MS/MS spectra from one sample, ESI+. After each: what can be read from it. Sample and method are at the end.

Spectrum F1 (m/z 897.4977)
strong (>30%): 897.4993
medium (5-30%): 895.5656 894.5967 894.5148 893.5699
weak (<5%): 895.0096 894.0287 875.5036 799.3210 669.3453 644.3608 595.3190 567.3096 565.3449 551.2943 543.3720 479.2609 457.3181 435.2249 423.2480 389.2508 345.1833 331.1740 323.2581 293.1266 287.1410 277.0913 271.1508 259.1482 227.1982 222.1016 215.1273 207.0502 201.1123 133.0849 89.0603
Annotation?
Ion formula probably C48H74NaO14+. This scan alone may not settle the call. Observed at 359 s.

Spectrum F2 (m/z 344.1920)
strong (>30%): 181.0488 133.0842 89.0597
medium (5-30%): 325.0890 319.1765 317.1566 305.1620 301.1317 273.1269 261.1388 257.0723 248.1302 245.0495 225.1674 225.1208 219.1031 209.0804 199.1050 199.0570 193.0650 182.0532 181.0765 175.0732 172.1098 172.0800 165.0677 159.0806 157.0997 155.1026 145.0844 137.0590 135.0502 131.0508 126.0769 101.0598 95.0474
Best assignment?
By mass alone: 101.0598 C5H9O2+, 89.0597 C4H9O2+. Often a marker: 89.0597 (polyethylene glycol unit); isomers are possible. Observed at 166 s.

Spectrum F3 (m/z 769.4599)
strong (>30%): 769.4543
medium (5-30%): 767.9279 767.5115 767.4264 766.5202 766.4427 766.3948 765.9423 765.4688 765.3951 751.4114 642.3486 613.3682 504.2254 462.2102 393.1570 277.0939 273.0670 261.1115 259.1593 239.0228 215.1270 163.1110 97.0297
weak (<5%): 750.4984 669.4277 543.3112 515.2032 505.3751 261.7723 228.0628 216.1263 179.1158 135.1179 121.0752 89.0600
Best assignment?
By mass alone: 121.0752 C7H9N2+, 89.0600 C4H9O2+. Often a marker: 89.0600 (polyethylene glycol unit); isomers are possible. Observed at 282 s.

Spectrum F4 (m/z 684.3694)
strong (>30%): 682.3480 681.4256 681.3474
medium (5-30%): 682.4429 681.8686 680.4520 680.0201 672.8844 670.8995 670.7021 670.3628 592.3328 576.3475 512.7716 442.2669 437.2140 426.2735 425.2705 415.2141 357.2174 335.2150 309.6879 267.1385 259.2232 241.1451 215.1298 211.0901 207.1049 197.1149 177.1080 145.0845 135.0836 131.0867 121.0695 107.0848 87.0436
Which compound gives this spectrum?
By mass alone: 107.0848 C8H11+, 87.0436 C4H7O2+. Observed at 307 s.

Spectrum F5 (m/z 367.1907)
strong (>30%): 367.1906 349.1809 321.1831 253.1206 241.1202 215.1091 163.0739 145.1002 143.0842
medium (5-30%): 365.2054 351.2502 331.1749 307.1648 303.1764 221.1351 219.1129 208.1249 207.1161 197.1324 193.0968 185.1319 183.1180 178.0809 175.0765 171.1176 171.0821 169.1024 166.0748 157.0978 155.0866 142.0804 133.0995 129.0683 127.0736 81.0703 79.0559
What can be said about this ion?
Ion formula probably C23H27O4+. Observed at 330 s.
